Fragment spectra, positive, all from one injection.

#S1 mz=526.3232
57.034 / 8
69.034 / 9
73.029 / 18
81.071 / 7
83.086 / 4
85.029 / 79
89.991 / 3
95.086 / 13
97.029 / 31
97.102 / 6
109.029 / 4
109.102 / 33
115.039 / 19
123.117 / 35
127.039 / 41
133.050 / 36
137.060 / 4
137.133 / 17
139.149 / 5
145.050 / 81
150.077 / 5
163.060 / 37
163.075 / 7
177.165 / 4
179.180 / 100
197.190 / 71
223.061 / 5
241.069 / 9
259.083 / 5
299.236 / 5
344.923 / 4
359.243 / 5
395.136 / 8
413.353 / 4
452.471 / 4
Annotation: Tentatively CC(O)CCC1C(C)CC(OC2OC(COC3OCC(O)(CO)C3O)C(O)C(O)C2O)CC1(C)C or a related isomer (C24H44O11, [M+NH4]+). Confidence 0.50. RT 4.5 min.
Peak formulas, by exact mass: 57.034 = C3H5O+ | 69.034 = C4H5O+ | 73.029 = C3H5O2+ | 81.071 = C6H9+ | 83.086 = C6H11+ | 85.029 = C4H5O2+ | 95.086 = C7H11+ | 97.029 = C5H5O2+ | 97.102 = C7H13+ | 109.029 = C6H5O2+ | 109.102 = C8H13+ | 115.039 = C5H7O3+ | 123.117 = C9H15+ | 127.039 = C6H7O3+ | 133.050 = C5H9O4+ | 137.060 = C8H9O2+ | 137.133 = C10H17+ | 139.149 = C10H19+ | 145.050 = C6H9O4+ | 150.077 = C5H12NO4+ | 163.060 = C6H11O5+ | 163.075 = C10H11O2+ | 179.180 = C13H23+ | 197.190 = C13H25O+ | 223.061 = C11H11O5+ | 299.236 = C21H31O+ | 359.243 = C19H35O6+

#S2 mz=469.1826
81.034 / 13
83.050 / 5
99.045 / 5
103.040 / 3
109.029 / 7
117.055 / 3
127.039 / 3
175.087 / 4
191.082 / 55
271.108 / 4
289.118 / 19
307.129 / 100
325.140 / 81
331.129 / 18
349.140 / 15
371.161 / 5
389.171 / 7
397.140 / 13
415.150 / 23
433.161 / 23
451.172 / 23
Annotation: Ion formula probably C21H29N2O10+. Confidence 0.85. RT 4.5 min.
Peak formulas, by exact mass: 81.034 = C5H5O+ | 83.050 = C5H7O+ | 99.045 = C5H7O2+ | 109.029 = C6H5O2+ | 191.082 = C10H11N2O2+ | 271.108 = C15H15N2O3+ | 289.118 = C15H17N2O4+ | 307.129 = C15H19N2O5+ | 325.140 = C15H21N2O6+ | 331.129 = C17H19N2O5+ | 349.140 = C17H21N2O6+ | 371.161 = C20H23N2O5+ | 389.171 = C20H25N2O6+ | 397.140 = C21H21N2O6+ | 415.150 = C21H23N2O7+ | 433.161 = C21H25N2O8+ | 451.172 = C21H27N2O9+

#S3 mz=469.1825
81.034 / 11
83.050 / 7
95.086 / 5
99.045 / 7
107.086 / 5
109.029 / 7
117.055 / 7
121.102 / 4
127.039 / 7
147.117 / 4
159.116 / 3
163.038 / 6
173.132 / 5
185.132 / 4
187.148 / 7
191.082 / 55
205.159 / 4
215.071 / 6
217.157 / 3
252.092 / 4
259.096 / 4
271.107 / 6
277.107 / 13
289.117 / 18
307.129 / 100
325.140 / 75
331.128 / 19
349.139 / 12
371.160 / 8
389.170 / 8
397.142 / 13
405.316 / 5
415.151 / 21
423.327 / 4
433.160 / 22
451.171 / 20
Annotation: Ion formula probably C21H29N2O10+. Confidence 0.85. RT 4.5 min.
Peak formulas, by exact mass: 81.034 = C5H5O+ | 83.050 = C5H7O+ | 95.086 = C7H11+ | 99.045 = C5H7O2+ | 107.086 = C8H11+ | 109.029 = C6H5O2+ | 117.055 = C5H9O3+ | 127.039 = C6H7O3+ | 147.117 = C11H15+ | 163.038 = C9H7O3+ | 173.132 = C13H17+ | 187.148 = C14H19+ | 191.082 = C10H11N2O2+ | 215.071 = C13H11O3+ | 271.107 = C15H15N2O3+ | 277.107 = C15H17O5+ | 289.117 = C15H17N2O4+ | 307.129 = C15H19N2O5+ | 325.140 = C15H21N2O6+ | 331.128 = C17H19N2O5+ | 349.139 = C17H21N2O6+ | 371.160 = C20H23N2O5+ | 389.170 = C20H25N2O6+ | 415.151 = C21H23N2O7+ | 433.160 = C21H25N2O8+ | 451.171 = C21H27N2O9+

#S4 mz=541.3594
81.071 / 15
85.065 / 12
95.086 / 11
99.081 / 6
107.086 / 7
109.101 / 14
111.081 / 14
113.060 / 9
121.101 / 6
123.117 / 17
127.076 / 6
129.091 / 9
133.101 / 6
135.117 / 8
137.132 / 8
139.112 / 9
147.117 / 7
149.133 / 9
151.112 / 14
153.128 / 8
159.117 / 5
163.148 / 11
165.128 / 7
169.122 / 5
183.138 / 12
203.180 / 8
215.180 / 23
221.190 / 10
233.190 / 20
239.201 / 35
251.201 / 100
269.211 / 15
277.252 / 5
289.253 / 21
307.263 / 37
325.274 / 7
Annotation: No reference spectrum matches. Ranked ion formulas (unconfirmed): C26H53O11+ 0.67; C27H49N4O7+ 0.13. The first would be C26H52O11 as [M+H]+. If C26H53O11+: main product ions: 289.253 C20H33O+, 277.252 C19H33O+, 269.211 C16H29O3+, 251.201 C16H27O2+, 239.201 C15H27O2+, 233.190 C16H25O+, 221.190 C15H25O+, 215.180 C16H23+, 203.180 C15H23+, 183.138 C11H19O2+, 169.122 C10H17O2+, 165.128 C11H17O+, 163.148 C12H19+, 159.117 C12H15+, 153.128 C10H17O+, 151.112 C10H15O+, 149.133 C11H17+, 147.117 C11H15+, 139.112 C9H15O+, 137.132 C10H17+, 135.117 C10H15+, 133.101 C10H13+, 129.091 C7H13O2+, 127.076 C7H11O2+, 123.117 C9H15+, 121.101 C9H13+, 113.060 C6H9O2+, 111.081 C7H11O+, 109.101 C8H13+, 107.086 C8H11+, 99.081 C6H11O+, 95.086 C7H11+, 85.065 C5H9O+, 81.071 C6H9+. RT 4.5 min.

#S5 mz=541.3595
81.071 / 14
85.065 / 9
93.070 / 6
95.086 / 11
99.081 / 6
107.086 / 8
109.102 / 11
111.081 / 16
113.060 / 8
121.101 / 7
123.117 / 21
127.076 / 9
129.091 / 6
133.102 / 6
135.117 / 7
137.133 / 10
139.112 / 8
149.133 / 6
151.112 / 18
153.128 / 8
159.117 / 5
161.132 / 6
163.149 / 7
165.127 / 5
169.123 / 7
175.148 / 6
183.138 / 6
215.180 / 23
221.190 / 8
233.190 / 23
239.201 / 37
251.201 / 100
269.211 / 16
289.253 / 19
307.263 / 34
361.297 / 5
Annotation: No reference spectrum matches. Ranked ion formulas (unconfirmed): C26H53O11+ 0.57; C27H49N4O7+ 0.22. The first would be C26H52O11 as [M+H]+. If C26H53O11+: fragments: 361.297 C20H41O5+, 289.253 C20H33O+, 269.211 C16H29O3+, 251.201 C16H27O2+, 239.201 C15H27O2+, 233.190 C16H25O+, 221.190 C15H25O+, 215.180 C16H23+, 183.138 C11H19O2+, 175.148 C13H19+, 169.123 C10H17O2+, 165.127 C11H17O+, 163.149 C12H19+, 161.132 C12H17+, 159.117 C12H15+, 153.128 C10H17O+, 151.112 C10H15O+, 149.133 C11H17+, 139.112 C9H15O+, 137.133 C10H17+, 135.117 C10H15+, 133.102 C10H13+, 129.091 C7H13O2+, 127.076 C7H11O2+, 123.117 C9H15+, 121.101 C9H13+, 113.060 C6H9O2+, 111.081 C7H11O+, 109.102 C8H13+, 107.086 C8H11+, 99.081 C6H11O+, 95.086 C7H11+, 93.070 C7H9+, 85.065 C5H9O+, 81.071 C6H9+. RT 4.5 min.

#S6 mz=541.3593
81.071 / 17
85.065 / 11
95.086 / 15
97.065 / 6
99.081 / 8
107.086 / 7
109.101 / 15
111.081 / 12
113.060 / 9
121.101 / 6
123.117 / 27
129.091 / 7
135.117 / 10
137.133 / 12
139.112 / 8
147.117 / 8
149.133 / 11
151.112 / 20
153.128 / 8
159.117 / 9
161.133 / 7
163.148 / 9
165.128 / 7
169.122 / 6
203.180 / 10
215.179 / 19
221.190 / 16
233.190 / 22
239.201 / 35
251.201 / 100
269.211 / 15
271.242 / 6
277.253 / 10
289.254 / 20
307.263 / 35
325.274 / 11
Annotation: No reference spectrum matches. Ranked ion formulas (unconfirmed): C27H49N4O7+ 0.21. By mass alone: 163.148 C12H19+, 161.133 C12H17+, 159.117 C12H15+, 153.128 C10H17O+, 151.112 C10H15O+, 149.133 C11H17+, 147.117 C11H15+, 139.112 C9H15O+, 137.133 C10H17+, 135.117 C10H15+, 129.091 C7H13O2+, 123.117 C9H15+, 121.101 C9H13+, 113.060 C6H9O2+, 111.081 C7H11O+, 109.101 C8H13+, 107.086 C8H11+, 99.081 C6H11O+, 97.065 C6H9O+, 95.086 C7H11+, 85.065 C5H9O+, 81.071 C6H9+. RT 4.6 min.

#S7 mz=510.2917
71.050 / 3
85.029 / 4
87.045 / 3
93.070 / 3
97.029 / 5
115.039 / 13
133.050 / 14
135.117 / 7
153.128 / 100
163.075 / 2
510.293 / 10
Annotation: Ion formula probably C23H44NO11+. Confidence 0.61. RT 4.6 min.
Peak formulas, by exact mass: 97.029 = C5H5O2+ | 115.039 = C5H7O3+ | 133.050 = C5H9O4+ | 135.117 = C10H15+ | 153.128 = C10H17O+ | 510.293 = C23H44NO11+ (precursor)

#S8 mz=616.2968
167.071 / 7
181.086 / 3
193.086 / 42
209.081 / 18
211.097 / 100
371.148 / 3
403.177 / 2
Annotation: C29H46NO13+; most likely C29H42O13 as [M+NH4]+. No structure assigned. A better scan would help confirm this. Confidence 0.80. RT 4.6 min.
Peak formulas, by exact mass: 167.071 = C9H11O3+ | 193.086 = C11H13O3+ | 209.081 = C11H13O4+ | 211.097 = C11H15O4+

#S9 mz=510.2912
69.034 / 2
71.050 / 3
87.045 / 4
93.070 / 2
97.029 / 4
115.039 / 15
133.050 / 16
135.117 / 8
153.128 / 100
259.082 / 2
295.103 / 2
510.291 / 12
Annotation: Ion formula probably C23H44NO11+. Confidence 0.61. RT 4.6 min.
Peak formulas, by exact mass: 87.045 = C4H7O2+ | 97.029 = C5H5O2+ | 115.039 = C5H7O3+ | 133.050 = C5H9O4+ | 135.117 = C10H15+ | 153.128 = C10H17O+ | 510.291 = C23H44NO11+ (precursor)

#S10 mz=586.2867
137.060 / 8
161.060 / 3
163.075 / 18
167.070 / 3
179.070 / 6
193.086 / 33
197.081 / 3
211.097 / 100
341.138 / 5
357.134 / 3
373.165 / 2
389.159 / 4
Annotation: Ion formula probably C28H44NO12+. Confidence 0.51. RT 4.6 min.
Peak formulas, by exact mass: 137.060 = C8H9O2+ | 163.075 = C10H11O2+ | 179.070 = C10H11O3+ | 193.086 = C11H13O3+ | 211.097 = C11H15O4+

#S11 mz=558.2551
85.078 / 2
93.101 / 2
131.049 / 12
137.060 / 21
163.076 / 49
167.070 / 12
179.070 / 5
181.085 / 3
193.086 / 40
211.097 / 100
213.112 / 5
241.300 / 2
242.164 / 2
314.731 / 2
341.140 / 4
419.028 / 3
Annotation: C26H40NO12+; most likely C26H36O12 as [M+NH4]+. No structure assigned. Confidence 0.72. RT 4.7 min.
Peak formulas, by exact mass: 131.049 = C9H7O+ | 137.060 = C8H9O2+ | 163.076 = C10H11O2+ | 167.070 = C9H11O3+ | 179.070 = C10H11O3+ | 193.086 = C11H13O3+ | 211.097 = C11H15O4+ | 213.112 = C11H17O4+

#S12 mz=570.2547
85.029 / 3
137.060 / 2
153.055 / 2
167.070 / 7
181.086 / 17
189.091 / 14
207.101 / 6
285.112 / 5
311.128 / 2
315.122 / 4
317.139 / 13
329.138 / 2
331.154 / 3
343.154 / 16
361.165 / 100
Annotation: Tentatively COc1cc(C2Oc3c(OC)cc(CCCO)cc3C2COC2OC(CO)C(O)C(O)C2O)cc(OC)c1O or a related isomer (C27H36O12, [M+NH4]+). Likely class: 2-arylbenzofuran flavonoids. Confidence 0.52. RT 4.7 min.
Peak formulas, by exact mass: 167.070 = C9H11O3+ | 181.086 = C10H13O3+ | 189.091 = C12H13O2+ | 207.101 = C12H15O3+ | 285.112 = C17H17O4+ | 317.139 = C18H21O5+ | 343.154 = C20H23O5+ | 361.165 = C20H25O6+

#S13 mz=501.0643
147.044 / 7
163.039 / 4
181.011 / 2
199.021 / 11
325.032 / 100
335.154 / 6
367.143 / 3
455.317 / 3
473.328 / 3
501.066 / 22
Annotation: Likely Quercetin-3-O-glucuronide, O=C(O)C1OC(Oc2c(-c3ccc(O)c(O)c3)oc3cc(O)cc(O)c3c2=O)C(O)C(O)C1O or a close isomer (C21H18O13, [M+Na]+). Confidence 0.82. RT 4.7 min.
Candidates for C21H18O13 [M+Na]+, with the chance of each: Quercetin-3-O-glucuronide, O=C(O)C1OC(Oc2c(-c3ccc(O)c(O)c3)oc3cc(O)cc(O)c3c2=O)C(O)C(O)C1O: 0.82 | something else: 0.18
Peak formulas, by exact mass: 147.044 = C9H7O2+ | 199.021 = C6H8NaO6+ | 325.032 = C15H10NaO7+ | 501.066 = C21H18NaO13+ (precursor)

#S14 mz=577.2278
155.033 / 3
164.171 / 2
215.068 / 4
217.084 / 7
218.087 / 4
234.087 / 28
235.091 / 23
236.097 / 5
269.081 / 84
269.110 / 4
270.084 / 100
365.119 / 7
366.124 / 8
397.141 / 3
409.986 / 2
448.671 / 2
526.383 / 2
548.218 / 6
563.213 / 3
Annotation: Ion formula probably C29H37O12+. A better scan would help confirm this. Much of the strong signal is not assigned to this ion. RT 5.0 min.

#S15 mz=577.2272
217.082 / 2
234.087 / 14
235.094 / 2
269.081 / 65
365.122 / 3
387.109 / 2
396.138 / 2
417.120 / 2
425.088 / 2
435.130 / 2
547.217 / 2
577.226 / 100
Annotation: Ion formula probably C29H37O12+. A better scan would help confirm this. Confidence 0.78. RT 5.0 min.
Peak formulas, by exact mass: 269.081 = C16H13O4+ | 577.226 = C29H37O12+ (precursor)

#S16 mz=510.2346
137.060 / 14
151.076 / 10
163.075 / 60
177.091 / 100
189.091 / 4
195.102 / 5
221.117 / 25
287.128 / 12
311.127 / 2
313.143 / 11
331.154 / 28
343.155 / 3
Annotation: Tentatively COc1cc(C2Oc3c(OC)cc(CCCO)cc3C2COC2OCC(O)C(O)C2O)ccc1O or a related isomer (C25H32O10, [M+NH4]+). Confidence 0.52. RT 5.0 min.
Candidates for C25H32O10 [M+NH4]+, with the chance of each: COc1cc(C2Oc3c(OC)cc(CCCO)cc3C2COC2OCC(O)C(O)C2O)ccc1O: 0.37 | COc1cc(C2Oc3c(OC)cc(CCCO)cc3C2COC2OC(CO)C(O)C2O)ccc1O: 0.03 | COc1cc(C2Oc3c(OC)cc(CCCOC4OCC(O)C(O)C4O)cc3C2CO)ccc1O (in silico): 0.03 | something else: 0.57
Peak formulas, by exact mass: 137.060 = C8H9O2+ | 151.076 = C9H11O2+ | 163.075 = C10H11O2+ | 177.091 = C11H13O2+ | 195.102 = C11H15O3+ | 221.117 = C13H17O3+ | 287.128 = C17H19O4+ | 313.143 = C19H21O4+ | 331.154 = C19H23O5+

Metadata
Organism or sample type: Quercus muehlenbergii
Acquired on: Orbitrap Fusion
Study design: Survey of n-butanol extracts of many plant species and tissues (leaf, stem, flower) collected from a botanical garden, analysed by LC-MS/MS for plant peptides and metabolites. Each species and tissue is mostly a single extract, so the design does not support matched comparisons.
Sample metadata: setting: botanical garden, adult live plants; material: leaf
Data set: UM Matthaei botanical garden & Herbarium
